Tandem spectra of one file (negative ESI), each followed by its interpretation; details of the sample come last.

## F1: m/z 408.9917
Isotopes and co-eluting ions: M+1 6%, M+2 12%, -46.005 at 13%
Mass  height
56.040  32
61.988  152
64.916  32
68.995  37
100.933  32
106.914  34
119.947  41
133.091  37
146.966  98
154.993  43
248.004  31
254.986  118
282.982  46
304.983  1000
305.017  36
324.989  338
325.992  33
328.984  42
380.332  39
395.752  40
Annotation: Likely inorganic or metal-containing ion. tR 542 s. Collision energy 35.

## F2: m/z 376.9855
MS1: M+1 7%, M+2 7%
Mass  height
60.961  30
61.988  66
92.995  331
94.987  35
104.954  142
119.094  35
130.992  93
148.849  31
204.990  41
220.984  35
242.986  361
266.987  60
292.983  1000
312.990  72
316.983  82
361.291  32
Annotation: Likely inorganic or metal-containing ion. tR 546 s. Collision energy 35.

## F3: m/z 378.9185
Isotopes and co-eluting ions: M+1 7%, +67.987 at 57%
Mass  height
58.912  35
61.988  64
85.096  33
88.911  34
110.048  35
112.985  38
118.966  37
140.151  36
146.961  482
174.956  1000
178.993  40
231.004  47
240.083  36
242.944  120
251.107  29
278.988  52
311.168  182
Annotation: Likely inorganic or metal-containing ion. tR 538 s. Collision energy 35.

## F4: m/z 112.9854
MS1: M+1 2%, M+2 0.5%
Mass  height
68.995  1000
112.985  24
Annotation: [M-H]- of C2HF3O2, probably Trifluoroacetic acid, O=C(O)C(F)(F)F. Class: Carboxylic acids and derivatives. tR 549 s. Collision energy 35.
Ranked candidates for C2HF3O2 [M-H]-: Trifluoroacetic acid, O=C(O)C(F)(F)F (0.81); other (0.19)
Peak formulas, by exact mass: 68.995 CF3- (loss of CO2); 112.985 precursor

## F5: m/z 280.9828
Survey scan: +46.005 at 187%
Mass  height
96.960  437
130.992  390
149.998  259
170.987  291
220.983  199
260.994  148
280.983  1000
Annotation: Likely inorganic or metal-containing ion. A better scan would help confirm this. tR 545 s. Collision energy 35.

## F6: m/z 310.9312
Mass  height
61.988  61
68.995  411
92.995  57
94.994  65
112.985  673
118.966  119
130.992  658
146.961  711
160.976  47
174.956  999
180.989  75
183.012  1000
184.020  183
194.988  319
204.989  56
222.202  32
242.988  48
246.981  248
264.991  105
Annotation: Likely inorganic or metal-containing ion. A better scan would help confirm this. The spectrum may be mixed. tR 532 s. Collision energy 35.

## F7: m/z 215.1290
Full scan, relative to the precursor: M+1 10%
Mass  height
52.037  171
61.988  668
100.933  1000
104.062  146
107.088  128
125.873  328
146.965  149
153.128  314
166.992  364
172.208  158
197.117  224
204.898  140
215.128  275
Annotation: Ion formula C11H19O4-; adduct and structure open. Much of the strong signal is not assigned to this ion. tR 548 s. Collision energy 35.

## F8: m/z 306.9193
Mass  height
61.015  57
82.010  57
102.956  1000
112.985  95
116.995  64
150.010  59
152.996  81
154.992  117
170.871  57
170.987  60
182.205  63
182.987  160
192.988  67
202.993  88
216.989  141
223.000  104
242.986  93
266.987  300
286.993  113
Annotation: Likely salt cluster ion: C4O4ClF6Na2-. The spectrum may be mixed. tR 531 s. Collision energy 35.

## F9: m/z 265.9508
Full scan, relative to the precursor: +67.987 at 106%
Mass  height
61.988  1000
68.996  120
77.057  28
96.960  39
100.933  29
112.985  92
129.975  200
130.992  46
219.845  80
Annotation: Likely salt cluster ion: C3H3NO9Na3-. tR 529 s. Collision energy 35.

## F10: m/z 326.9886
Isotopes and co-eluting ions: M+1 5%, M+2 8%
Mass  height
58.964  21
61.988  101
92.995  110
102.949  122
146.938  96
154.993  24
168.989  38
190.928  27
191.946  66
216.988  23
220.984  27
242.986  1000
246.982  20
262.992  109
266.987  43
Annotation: Likely inorganic or metal-containing ion. tR 534 s. Collision energy 35.

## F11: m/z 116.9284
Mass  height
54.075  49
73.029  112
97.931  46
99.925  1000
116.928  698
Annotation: Likely inorganic or metal-containing ion. tR 532 s. Collision energy 35.

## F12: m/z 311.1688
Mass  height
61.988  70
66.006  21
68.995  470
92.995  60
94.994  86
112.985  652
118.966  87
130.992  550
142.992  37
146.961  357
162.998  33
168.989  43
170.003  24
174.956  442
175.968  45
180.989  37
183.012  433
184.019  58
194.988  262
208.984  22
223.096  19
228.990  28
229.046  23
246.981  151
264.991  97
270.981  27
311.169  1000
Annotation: Ion formula C17H27O3S-; adduct and structure open. A better scan would help confirm this. Much of the strong signal is not assigned to this ion. The spectrum may be mixed. tR 528 s. Collision energy 35.

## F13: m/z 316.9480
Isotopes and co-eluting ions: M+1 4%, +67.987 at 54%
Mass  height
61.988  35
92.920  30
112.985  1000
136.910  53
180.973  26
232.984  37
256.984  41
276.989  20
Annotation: Likely inorganic or metal-containing ion. tR 535 s. Collision energy 35.

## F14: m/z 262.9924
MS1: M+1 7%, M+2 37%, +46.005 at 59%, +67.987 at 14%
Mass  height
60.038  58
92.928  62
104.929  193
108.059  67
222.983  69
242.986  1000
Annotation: Likely inorganic or metal-containing ion. A better scan would help confirm this. tR 547 s. Collision energy 35.

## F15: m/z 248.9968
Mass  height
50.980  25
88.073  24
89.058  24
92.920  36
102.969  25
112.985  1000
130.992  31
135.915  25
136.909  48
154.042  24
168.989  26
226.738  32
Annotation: Likely inorganic or metal-containing ion. The spectrum may be mixed. tR 532 s. Collision energy 35.

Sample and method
Source: Vibrio cholerae
Instrument: Thermo Fusion Orbitrap
Method: rp neg
Strain: N16961 background
Material: bacterial cells
Run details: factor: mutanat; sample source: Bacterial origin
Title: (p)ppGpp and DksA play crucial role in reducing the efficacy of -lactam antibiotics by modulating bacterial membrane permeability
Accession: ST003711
